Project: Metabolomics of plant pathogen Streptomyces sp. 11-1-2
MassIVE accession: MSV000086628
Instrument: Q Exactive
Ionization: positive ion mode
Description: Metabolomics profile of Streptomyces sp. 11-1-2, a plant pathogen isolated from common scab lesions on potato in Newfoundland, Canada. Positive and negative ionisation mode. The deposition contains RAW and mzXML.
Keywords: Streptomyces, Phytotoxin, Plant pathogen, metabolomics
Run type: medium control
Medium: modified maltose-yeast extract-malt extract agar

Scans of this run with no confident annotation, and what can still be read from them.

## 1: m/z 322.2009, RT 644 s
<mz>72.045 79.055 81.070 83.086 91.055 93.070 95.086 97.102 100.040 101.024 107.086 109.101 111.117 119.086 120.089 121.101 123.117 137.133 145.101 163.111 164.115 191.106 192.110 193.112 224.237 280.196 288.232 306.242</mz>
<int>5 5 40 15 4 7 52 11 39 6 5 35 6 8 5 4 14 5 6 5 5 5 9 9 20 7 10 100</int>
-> Ion formula probably C18H28NO4+.
Peak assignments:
72.045 = C3H6NO+
79.055 = C6H7+
81.070 = C6H9+
83.086 = C6H11+
91.055 = C7H7+
93.070 = C7H9+
95.086 = C7H11+
97.102 = C7H13+
100.040 = C4H6NO2+
101.024 = C4H5O3+
107.086 = C8H11+
109.101 = C8H13+
111.117 = C8H15+
119.086 = C9H11+
121.101 = C9H13+
123.117 = C9H15+
137.133 = C10H17+
145.101 = C11H13+
163.111 = C11H15O+
191.106 = C12H15O2+

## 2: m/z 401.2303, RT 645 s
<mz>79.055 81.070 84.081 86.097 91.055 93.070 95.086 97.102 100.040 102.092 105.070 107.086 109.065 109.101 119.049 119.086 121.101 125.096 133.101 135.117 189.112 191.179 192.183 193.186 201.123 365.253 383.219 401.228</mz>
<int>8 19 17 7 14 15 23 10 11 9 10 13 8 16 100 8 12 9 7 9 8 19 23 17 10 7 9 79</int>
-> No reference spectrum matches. Formula: undetermined. Small ions: 135.117 C10H15+, 133.101 C10H13+, 125.096 C8H13O+, 121.101 C9H13+, 119.086 C9H11+, 109.101 C8H13+, 109.065 C7H9O+, 107.086 C8H11+, 105.070 C8H9+, 102.092 C5H12NO+, 100.040 C4H6NO2+, 97.102 C7H13+, 95.086 C7H11+, 93.070 C7H9+, 91.055 C7H7+, 86.097 C5H12N+, 84.081 C5H10N+, 79.055 C6H7+.

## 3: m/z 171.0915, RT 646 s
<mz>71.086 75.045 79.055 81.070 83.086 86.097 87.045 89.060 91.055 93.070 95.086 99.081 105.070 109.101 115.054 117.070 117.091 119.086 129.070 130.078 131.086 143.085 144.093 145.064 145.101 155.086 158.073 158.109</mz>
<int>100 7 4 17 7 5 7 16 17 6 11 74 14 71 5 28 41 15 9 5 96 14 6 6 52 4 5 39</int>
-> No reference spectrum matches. Formula: undetermined. Small ions: 143.085 C11H11+, 129.070 C10H9+, 119.086 C9H11+, 117.070 C9H9+, 115.054 C9H7+, 105.070 C8H9+, 95.086 C7H11+, 93.070 C7H9+, 91.055 C7H7+, 81.070 C6H9+.
